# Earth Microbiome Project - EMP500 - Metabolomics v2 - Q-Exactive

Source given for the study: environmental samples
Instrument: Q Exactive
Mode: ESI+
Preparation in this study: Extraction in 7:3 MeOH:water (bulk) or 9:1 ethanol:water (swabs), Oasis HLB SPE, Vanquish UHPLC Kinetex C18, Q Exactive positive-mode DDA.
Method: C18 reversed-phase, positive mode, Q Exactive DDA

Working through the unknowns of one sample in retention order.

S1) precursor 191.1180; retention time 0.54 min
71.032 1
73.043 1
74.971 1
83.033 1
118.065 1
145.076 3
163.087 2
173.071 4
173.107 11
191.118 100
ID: C11H15N2O+; most likely C11H14N2O as [M+H]+. No structure assigned.
Peaks: 191.118 C11H15N2O+ precursor | 173.107 C11H13N2+ (H2O lost) | 163.087 C9H11N2O+ (C2H4 lost) | 145.076 C9H9N2+ (C2H6O lost) | 118.065 C8H8N+ (C3H7NO lost)

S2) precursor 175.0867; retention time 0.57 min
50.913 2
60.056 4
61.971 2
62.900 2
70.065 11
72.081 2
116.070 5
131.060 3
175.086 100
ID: Best ion formula, uncertain: C10H11N2O+. A better scan would help confirm this.

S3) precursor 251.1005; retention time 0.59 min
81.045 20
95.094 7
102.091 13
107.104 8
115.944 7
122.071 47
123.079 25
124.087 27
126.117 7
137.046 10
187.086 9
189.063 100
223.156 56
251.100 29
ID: Best ion formula, uncertain: C10H16N2NaO4+. This ion alone may not settle the call.
